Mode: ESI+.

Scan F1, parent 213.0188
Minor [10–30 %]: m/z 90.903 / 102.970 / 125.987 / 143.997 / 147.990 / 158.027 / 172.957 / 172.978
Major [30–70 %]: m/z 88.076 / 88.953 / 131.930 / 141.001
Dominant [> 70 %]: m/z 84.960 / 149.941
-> Likely inorganic or metal-containing ion. Estimated probability 0.80. It comes off at 146 s.

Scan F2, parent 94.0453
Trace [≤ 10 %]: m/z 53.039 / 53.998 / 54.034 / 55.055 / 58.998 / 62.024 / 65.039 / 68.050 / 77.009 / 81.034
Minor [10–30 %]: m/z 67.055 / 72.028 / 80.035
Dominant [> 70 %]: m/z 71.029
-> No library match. Formula: undetermined. It comes off at 123 s.

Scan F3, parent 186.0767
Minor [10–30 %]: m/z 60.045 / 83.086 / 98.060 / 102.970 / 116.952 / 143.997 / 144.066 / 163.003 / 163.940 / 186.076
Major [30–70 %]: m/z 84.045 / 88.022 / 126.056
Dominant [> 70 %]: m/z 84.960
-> Composition C8H12NO4+; not identified further. Another ion of the same compound would help confirm this. Some main peaks are unassigned, so the spectrum may be mixed. It comes off at 137 s.

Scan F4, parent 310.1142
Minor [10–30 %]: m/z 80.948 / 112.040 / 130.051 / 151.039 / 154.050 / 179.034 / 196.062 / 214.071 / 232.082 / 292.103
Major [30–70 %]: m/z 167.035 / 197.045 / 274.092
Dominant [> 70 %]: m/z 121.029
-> Likely N-acetylneuraminate, CC(=O)NC1C(O)CC(O)(C(=O)O)OC1C(O)C(O)CO or a close isomer (C11H19NO9, [M+H]+). Estimated probability 0.83. It comes off at 156 s.
Peaks: 112.040: C5H6NO2+ (loss of C6H14O7) | 121.029: C7H5O2+ (loss of C4H15NO7) | 130.051: C5H8NO3+ (loss of C6H12O6) | 151.039: C8H7O3+ (loss of C3H13NO6) | 154.050: C7H8NO3+ (loss of C4H12O6) | 167.035: C8H7O4+ (loss of C3H13NO5) | 179.034: C9H7O4+ (loss of C2H13NO5) | 196.062: C9H10NO4+ (loss of C2H10O5) | 197.045: C9H9O5+ (loss of C2H11NO4) | 214.071: C9H12NO5+ (loss of C2H8O4) | 232.082: C9H14NO6+ (loss of C2H6O3) | 274.092: C11H16NO7+ (loss of 2 H2O) | 292.103: C11H18NO8+ (loss of H2O)
Chance of each structure for C11H19NO9 [M+H]+: N-acetylneuraminate, CC(=O)NC1C(O)CC(O)(C(=O)O)OC1C(O)C(O)CO (27%) | Aceneuramic acid, CC(=O)NC(C(O)CC(=O)C(=O)O)C(O)C(O)C(O)CO (6%) | CC(=O)NC1C(O)CC(O)(C(=O)O)OC(CO)C(O)C1O (5%) | something else (62%)

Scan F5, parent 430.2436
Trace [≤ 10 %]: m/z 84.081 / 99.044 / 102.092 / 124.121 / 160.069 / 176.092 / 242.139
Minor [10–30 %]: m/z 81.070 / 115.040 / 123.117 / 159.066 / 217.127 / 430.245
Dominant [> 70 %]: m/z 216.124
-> Likely COC(=O)CCC(=O)OCCN1C(C)(C)CC(OC(=O)CCC(=O)OC)CC1(C)C (C21H35NO8, [M+H]+). Likely class: Carboxylic acids and derivatives. Estimated probability 0.78. It comes off at 155 s.
Peaks: 81.070: C6H9+ | 84.081: C5H10N+ tetrahydropyridinium (piperidine type) | 99.044: C5H7O2+ | 102.092: C5H12NO+ | 115.040: C5H7O3+ | 123.117: C9H15+ | 159.066: C7H11O4+ | 176.092: C7H14NO4+ | 216.124: C10H18NO4+ | 430.245: C21H36NO8+ (precursor)
Chance of each structure for C21H35NO8 [M+H]+: COC(=O)CCC(=O)OCCN1C(C)(C)CC(OC(=O)CCC(=O)OC)CC1(C)C (78%) | something else (22%)

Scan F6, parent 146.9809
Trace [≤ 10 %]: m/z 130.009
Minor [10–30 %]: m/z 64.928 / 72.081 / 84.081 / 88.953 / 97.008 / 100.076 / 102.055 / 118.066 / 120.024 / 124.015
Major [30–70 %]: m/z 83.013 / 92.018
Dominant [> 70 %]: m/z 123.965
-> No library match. Formula: undetermined. It comes off at 121 s.

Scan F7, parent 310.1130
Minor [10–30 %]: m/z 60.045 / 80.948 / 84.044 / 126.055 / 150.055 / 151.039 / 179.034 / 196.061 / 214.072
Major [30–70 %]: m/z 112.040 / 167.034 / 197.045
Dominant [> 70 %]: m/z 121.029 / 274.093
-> Likely N-acetylneuraminate, CC(=O)NC1C(O)CC(O)(C(=O)O)OC1C(O)C(O)CO or a close isomer (C11H19NO9, [M+H]+). Likely class: Organooxygen compounds. Estimated probability 0.83. It comes off at 134 s.
Peaks: 60.045: C2H6NO+ | 84.044: C4H6NO+ | 112.040: C5H6NO2+ (loss of C6H14O7) | 121.029: C7H5O2+ (loss of C4H15NO7) | 126.055: C6H8NO2+ (loss of C5H12O7) | 150.055: C8H8NO2+ (loss of C3H12O7) | 151.039: C8H7O3+ (loss of C3H13NO6) | 167.034: C8H7O4+ (loss of C3H13NO5) | 179.034: C9H7O4+ (loss of C2H13NO5) | 196.061: C9H10NO4+ (loss of C2H10O5) | 197.045: C9H9O5+ (loss of C2H11NO4) | 214.072: C9H12NO5+ (loss of C2H8O4) | 274.093: C11H16NO7+ (loss of 2 H2O)
Chance of each structure for C11H19NO9 [M+H]+: N-acetylneuraminate, CC(=O)NC1C(O)CC(O)(C(=O)O)OC1C(O)C(O)CO (27%) | Aceneuramic acid, CC(=O)NC(C(O)CC(=O)C(=O)O)C(O)C(O)C(O)CO (6%) | CC(=O)NC1C(O)CC(O)(C(=O)O)OC(CO)C(O)C1O (5%) | something else (62%)

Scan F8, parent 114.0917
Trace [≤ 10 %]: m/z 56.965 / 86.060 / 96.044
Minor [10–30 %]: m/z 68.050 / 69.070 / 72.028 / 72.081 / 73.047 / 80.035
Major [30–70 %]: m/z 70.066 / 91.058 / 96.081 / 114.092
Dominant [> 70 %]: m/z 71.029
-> Likely formula C6H11NO ([M+H]+, ion C6H12NO+). It comes off at 121 s.

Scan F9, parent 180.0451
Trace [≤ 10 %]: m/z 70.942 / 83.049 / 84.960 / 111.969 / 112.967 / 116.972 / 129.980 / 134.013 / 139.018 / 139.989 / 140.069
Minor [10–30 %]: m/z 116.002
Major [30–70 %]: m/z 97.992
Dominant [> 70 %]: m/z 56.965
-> Reads as calcium adduct ion (CaC6H10N3O+). Estimated probability 0.52. It comes off at 153 s.

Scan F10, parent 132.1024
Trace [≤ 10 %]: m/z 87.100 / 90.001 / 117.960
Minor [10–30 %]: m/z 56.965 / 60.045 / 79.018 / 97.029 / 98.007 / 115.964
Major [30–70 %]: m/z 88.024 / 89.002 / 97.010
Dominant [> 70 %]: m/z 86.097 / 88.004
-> Likely formula C6H13NO2 ([M+H]+, ion C6H14NO2+). Some main peaks are unassigned, so the spectrum may be mixed. It comes off at 133 s.

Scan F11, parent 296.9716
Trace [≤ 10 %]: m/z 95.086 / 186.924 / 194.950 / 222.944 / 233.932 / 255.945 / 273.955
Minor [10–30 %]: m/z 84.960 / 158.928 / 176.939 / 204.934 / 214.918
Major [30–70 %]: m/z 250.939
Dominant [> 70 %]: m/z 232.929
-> Likely inorganic or metal-containing ion. Estimated probability 0.80. It comes off at 115 s.

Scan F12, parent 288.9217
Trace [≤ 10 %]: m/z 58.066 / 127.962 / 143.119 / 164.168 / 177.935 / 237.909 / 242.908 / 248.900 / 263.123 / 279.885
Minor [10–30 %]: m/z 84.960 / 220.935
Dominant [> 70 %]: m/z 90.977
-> Likely inorganic or metal-containing ion. Estimated probability 0.80. It comes off at 152 s.

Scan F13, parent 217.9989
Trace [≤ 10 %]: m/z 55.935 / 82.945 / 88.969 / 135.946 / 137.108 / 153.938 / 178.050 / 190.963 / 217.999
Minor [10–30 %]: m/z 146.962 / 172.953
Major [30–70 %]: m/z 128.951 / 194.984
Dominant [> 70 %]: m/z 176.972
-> Likely inorganic or metal-containing ion. Estimated probability 0.80. It comes off at 135 s.

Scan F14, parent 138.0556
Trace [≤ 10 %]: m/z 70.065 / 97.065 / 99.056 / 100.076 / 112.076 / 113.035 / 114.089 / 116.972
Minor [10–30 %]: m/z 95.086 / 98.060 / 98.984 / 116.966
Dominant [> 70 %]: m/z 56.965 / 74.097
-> Composition C7H8NO2+; not identified further. This scan alone may not settle the call. Some main peaks are unassigned, so the spectrum may be mixed. It comes off at 147 s.

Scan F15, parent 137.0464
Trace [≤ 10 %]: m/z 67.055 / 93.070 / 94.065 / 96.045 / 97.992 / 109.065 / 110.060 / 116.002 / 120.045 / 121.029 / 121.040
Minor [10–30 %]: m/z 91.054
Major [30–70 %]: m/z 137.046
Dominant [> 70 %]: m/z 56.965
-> Best ion formula, uncertain: C5H5N4O+. This scan alone may not settle the call. Some main peaks are unassigned, so the spectrum may be mixed. It comes off at 128 s.

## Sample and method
Acquired on: Q-Exactive
Study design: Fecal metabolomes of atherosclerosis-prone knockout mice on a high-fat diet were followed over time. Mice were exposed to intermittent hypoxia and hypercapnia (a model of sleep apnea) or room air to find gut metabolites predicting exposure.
This injection: run type: blank
Dataset: assorted dataset
Repository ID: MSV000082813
